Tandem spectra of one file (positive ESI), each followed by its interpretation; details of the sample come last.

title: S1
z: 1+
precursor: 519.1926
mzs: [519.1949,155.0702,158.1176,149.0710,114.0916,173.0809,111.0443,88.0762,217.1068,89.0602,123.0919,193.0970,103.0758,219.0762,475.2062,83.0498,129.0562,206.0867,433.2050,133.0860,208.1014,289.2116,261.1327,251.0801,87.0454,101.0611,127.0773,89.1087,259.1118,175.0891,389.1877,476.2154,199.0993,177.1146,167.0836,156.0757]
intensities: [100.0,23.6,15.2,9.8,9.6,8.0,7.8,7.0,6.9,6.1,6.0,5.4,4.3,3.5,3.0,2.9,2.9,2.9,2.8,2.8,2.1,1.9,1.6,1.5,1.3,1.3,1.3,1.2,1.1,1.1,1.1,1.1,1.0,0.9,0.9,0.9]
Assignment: Mass differences fit CO2 to 475.2062. Low-mass fragments fit 127.0773 C7H11O2+, 89.0602 C4H9O2+, 88.0762 C4H10NO+, 87.0454 C4H7O2+. Possible markers: 89.0602 (polyethylene glycol unit). Eluted at 4.4 min.

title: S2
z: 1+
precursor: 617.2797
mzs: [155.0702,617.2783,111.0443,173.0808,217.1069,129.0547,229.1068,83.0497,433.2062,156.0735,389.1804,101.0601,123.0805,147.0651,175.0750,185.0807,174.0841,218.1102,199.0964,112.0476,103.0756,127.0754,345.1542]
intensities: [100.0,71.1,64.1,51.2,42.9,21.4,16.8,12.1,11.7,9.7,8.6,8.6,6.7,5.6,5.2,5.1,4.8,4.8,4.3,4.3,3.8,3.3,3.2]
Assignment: Likely formula C27H46O14 ([M+Na]+, ion C27H46NaO14+). This ion alone may not settle the call. Estimated probability 0.76. Eluted at 4.4 min.
Peaks:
83.0497 C5H7O+
101.0601 C5H9O2+
111.0443 C6H7O2+
123.0805 C8H11O+
129.0547 C6H9O3+
147.0651 C6H11O4+
617.2783 C27H46NaO14+ (precursor)

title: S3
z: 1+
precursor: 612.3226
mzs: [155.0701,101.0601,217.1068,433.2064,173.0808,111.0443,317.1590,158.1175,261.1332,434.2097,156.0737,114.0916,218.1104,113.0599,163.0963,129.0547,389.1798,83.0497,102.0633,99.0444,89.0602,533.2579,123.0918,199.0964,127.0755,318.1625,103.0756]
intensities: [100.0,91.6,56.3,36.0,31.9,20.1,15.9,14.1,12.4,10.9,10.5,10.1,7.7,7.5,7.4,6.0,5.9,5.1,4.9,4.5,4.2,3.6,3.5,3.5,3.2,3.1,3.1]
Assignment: Likely formula C27H46O14 ([M+NH4]+, ion C27H50NO14+). Estimated probability 0.81. Eluted at 4.4 min.
Peaks:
83.0497 C5H7O+
89.0602 C4H9O2+
99.0444 C5H7O2+
101.0601 C5H9O2+
111.0443 C6H7O2+
113.0599 C6H9O2+
129.0547 C6H9O3+
158.1175 C8H16NO2+
163.0963 C7H15O4+
217.1068 C10H17O5+
261.1332 C12H21O6+
317.1590 C15H25O7+
389.1798 C18H29O9+
433.2064 C20H33O10+

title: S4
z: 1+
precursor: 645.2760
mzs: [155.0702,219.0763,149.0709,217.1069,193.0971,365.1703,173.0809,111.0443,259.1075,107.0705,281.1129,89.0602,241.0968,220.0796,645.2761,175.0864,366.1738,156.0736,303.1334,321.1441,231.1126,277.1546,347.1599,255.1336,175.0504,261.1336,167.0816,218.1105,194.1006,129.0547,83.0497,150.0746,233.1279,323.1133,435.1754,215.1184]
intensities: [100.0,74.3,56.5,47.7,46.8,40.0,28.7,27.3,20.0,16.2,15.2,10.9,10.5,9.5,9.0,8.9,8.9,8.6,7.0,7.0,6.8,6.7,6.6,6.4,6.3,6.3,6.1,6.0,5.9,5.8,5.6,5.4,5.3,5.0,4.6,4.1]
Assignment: Low-mass fragments fit 107.0705 C4H11O3+, 89.0602 C4H9O2+. Eluted at 4.5 min.

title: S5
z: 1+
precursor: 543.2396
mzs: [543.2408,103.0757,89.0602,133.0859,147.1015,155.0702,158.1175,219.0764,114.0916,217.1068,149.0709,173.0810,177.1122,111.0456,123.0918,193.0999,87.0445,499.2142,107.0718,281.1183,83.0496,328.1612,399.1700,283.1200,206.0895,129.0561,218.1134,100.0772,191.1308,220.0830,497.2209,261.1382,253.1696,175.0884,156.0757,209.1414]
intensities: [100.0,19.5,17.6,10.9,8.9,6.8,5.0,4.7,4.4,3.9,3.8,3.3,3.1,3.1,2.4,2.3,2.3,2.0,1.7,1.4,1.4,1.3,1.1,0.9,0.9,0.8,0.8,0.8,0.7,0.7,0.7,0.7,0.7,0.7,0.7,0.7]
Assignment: Likely formula C24H40O12 ([M+Na]+, ion C24H40NaO12+). Likely class: Carboxylic acids and derivatives. This ion alone may not settle the call. Estimated probability 0.83. Eluted at 4.5 min.
Peaks:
83.0496 C5H7O+
87.0445 C4H7O2+
89.0602 C4H9O2+
103.0757 C5H11O2+
107.0718 C4H11O3+
111.0456 C6H7O2+
129.0561 C6H9O3+
133.0859 C6H13O3+
147.1015 C7H15O3+
177.1122 C8H17O4+
283.1200 C14H19O6+
399.1700 C19H27O9+
543.2408 C24H40NaO12+ (precursor)

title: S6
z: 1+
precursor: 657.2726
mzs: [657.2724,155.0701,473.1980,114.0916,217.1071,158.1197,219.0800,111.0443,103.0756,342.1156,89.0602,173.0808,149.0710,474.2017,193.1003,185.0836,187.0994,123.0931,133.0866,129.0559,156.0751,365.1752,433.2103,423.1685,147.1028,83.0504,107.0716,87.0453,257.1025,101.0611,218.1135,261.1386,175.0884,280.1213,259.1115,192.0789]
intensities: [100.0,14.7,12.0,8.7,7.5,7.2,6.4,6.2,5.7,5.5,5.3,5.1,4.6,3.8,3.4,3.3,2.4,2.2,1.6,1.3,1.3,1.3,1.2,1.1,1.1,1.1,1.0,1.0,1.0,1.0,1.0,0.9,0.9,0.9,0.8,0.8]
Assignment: Likely formula C29H46O15 ([M+Na]+, ion C29H46NaO15+). This ion alone may not settle the call. Estimated probability 0.88. Eluted at 4.5 min.
Peaks:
83.0504 C5H7O+
87.0453 C4H7O2+
89.0602 C4H9O2+
101.0611 C5H9O2+
103.0756 C5H11O2+
107.0716 C4H11O3+
111.0443 C6H7O2+
129.0559 C6H9O3+
133.0866 C6H13O3+
147.1028 C7H15O3+
657.2724 C29H46NaO15+ (precursor)

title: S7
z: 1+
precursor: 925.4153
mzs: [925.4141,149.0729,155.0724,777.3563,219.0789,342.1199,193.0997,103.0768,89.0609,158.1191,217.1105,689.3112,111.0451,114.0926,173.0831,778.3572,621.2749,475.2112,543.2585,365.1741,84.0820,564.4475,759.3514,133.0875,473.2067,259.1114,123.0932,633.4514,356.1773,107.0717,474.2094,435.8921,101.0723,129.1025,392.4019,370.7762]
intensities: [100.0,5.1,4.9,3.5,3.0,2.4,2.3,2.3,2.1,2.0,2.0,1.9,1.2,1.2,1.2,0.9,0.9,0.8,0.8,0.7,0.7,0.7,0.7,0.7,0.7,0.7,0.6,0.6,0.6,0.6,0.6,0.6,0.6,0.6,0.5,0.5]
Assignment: Low-mass fragments fit 123.0932 C7H11N2+, 101.0723 C4H9N2O+, 89.0609 C4H9O2+, 84.0820 C5H10N+. Possible markers: 89.0609 (polyethylene glycol unit). Eluted at 4.5 min.

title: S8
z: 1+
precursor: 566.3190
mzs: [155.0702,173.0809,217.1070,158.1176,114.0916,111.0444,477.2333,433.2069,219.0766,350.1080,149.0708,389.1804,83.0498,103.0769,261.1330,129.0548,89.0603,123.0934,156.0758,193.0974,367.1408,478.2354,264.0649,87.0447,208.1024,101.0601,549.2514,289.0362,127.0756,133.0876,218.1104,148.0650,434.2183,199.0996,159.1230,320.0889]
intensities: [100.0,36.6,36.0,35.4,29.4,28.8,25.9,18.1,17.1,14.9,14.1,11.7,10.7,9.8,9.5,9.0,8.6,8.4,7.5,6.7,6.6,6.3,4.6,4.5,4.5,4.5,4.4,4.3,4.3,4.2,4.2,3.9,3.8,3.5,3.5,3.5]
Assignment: Low-mass fragments fit 123.0934 C7H11N2+, 89.0603 C4H9O2+. Eluted at 4.5 min.

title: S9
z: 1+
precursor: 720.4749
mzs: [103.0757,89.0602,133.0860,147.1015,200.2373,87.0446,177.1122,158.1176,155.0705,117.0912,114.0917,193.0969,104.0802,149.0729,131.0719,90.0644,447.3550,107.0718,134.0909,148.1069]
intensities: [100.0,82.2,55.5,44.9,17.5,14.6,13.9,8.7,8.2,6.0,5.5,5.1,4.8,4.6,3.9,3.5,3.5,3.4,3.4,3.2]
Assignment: Likely formula C33H66O15 ([M+NH4]+, ion C33H70NO15+). Estimated probability 0.86. Eluted at 4.5 min.
Peaks:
87.0446 C4H7O2+
89.0602 C4H9O2+
103.0757 C5H11O2+
117.0912 C6H13O2+
133.0860 C6H13O3+
147.1015 C7H15O3+
158.1176 C8H16NO2+
177.1122 C8H17O4+
200.2373 C13H30N+

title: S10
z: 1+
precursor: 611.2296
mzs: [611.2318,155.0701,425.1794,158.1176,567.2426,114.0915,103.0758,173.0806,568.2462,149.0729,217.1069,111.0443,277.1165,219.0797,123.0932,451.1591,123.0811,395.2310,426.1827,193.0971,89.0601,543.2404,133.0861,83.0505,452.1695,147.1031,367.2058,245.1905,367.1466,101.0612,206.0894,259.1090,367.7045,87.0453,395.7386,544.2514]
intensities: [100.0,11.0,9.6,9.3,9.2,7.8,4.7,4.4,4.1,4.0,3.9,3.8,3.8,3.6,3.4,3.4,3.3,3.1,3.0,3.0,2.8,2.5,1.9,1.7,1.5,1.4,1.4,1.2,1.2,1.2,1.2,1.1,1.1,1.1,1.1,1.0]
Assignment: Mass differences fit CO2 to 567.2426. Low-mass fragments fit 123.0932 C7H11N2+, 89.0601 C4H9O2+, 87.0453 C4H7O2+. Possible markers: 89.0601 (polyethylene glycol unit). Tentative formulas, best first: C24H39N2O16+ (score 0.17, explains 95%). Eluted at 4.6 min.

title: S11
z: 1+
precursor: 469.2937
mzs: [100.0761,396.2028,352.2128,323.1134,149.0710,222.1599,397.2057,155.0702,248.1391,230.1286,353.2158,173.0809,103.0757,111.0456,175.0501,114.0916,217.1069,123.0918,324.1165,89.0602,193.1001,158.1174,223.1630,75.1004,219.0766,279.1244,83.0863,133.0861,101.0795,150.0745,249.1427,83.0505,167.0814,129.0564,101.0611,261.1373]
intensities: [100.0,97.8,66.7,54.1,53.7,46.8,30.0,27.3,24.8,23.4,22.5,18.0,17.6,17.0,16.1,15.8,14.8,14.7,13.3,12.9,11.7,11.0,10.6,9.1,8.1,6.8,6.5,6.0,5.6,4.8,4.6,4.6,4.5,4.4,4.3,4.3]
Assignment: Likely formula C25H36N6O3 ([M+H]+, ion C25H37N6O3+). Estimated probability 0.81. Eluted at 4.6 min.
Peaks:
83.0505 C5H7O+
83.0863 C6H11+
100.0761 C5H10NO+
101.0611 C5H9O2+
103.0757 C5H11O2+
111.0456 C6H7O2+
114.0916 C6H12NO+
123.0918 C7H11N2+
129.0564 C6H9O3+
149.0710 C8H9N2O+
158.1174 C8H16NO2+
167.0814 C8H11N2O2+
175.0501 C9H7N2O2+
193.1001 C15H13+
219.0766 C11H11N2O3+
222.1599 C12H20N3O+
230.1286 C13H16N3O+
248.1391 C13H18N3O2+
279.1244 C16H15N4O+
352.2128 C20H26N5O+
396.2028 C21H26N5O3+

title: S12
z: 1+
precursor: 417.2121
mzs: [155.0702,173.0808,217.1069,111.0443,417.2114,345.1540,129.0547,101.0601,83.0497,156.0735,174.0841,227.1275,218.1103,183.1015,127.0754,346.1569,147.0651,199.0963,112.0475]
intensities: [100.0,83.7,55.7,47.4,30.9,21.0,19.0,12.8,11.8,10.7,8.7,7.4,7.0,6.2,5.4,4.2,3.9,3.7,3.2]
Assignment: Likely formula C20H32O9 ([M+H]+, ion C20H33O9+). Estimated probability 0.73. Eluted at 4.6 min.
Peaks:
83.0497 C5H7O+
101.0601 C5H9O2+
111.0443 C6H7O2+
127.0754 C7H11O2+
129.0547 C6H9O3+
183.1015 C10H15O3+
217.1069 C10H17O5+
227.1275 C12H19O4+
345.1540 C16H25O8+
417.2114 C20H33O9+ (precursor)
Possible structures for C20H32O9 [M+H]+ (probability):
0.12 O=C1CCCCC(=O)OCCOCCOC(=O)CCCCC(=O)OCCCCO1 (in silico)
0.03 CC1CCOC(=O)CCCCC(=O)OCCOCCOC(=O)CCCCC(=O)O1 (in silico)
0.85 something else

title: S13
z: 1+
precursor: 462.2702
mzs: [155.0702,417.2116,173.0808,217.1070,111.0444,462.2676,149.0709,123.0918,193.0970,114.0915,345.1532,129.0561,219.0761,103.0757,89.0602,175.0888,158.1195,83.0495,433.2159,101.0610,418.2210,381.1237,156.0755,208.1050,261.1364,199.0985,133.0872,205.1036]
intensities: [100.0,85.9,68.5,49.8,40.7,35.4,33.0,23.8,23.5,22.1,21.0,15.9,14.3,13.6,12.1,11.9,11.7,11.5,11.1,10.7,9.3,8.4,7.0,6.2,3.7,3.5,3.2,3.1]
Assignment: Best ion formula, uncertain: C22H40NO9+. This spectrum alone may not be enough to confirm it. Estimated probability 0.68. Eluted at 4.6 min.
Peaks:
83.0495 C5H7O+
89.0602 C4H9O2+
101.0610 C5H9O2+
103.0757 C5H11O2+
111.0444 C6H7O2+
129.0561 C6H9O3+
158.1195 C8H16NO2+
217.1070 C10H17O5+
345.1532 C16H25O8+
417.2116 C20H33O9+
462.2676 C22H40NO9+ (precursor)

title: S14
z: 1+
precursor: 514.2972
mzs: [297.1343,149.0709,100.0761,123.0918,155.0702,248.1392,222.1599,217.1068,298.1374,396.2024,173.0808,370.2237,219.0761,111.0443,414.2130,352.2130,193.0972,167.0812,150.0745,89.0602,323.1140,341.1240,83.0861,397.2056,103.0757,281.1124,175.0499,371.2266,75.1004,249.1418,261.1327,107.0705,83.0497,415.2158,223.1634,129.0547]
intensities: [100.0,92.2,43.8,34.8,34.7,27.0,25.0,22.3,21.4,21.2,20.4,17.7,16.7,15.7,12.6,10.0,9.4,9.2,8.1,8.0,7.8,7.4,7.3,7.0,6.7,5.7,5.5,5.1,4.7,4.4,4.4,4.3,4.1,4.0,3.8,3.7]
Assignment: Low-mass fragments fit 89.0602 C4H9O2+, 83.0861 C6H11+. Eluted at 4.6 min.

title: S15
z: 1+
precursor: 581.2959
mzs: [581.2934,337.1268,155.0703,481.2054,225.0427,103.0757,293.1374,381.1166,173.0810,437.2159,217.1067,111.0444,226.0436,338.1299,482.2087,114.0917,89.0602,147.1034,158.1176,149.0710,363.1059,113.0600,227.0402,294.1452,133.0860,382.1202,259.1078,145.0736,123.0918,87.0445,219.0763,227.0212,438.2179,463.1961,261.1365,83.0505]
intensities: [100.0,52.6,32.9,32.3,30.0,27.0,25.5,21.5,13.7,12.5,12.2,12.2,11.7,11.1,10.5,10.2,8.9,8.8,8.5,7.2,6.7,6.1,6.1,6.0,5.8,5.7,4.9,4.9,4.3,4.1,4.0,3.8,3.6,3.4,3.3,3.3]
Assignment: Low-mass fragments fit 89.0602 C4H9O2+, 87.0445 C4H7O2+. Possible markers: 89.0602 (polyethylene glycol unit). Eluted at 4.7 min.

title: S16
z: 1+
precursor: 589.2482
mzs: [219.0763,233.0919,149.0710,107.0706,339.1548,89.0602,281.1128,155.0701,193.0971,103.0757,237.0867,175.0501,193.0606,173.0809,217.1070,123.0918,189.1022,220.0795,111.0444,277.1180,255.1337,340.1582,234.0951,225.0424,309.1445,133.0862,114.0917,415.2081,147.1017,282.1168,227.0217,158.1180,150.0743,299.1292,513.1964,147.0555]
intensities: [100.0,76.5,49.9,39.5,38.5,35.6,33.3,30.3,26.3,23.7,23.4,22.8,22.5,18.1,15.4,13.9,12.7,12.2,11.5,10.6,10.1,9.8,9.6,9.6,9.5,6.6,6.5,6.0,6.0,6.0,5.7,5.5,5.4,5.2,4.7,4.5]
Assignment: Low-mass fragments fit 107.0706 C4H11O3+, 89.0602 C4H9O2+. Possible markers: 89.0602 (polyethylene glycol unit). Eluted at 4.7 min.

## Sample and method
Source: Homo sapiens
Instrument: Q Exactive
Preparation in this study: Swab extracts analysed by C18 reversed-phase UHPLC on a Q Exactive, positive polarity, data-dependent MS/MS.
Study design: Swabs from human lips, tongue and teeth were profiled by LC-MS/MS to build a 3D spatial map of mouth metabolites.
Material: mouth swab
Method: C18 RP-UHPLC, Q Exactive, positive mode
Project: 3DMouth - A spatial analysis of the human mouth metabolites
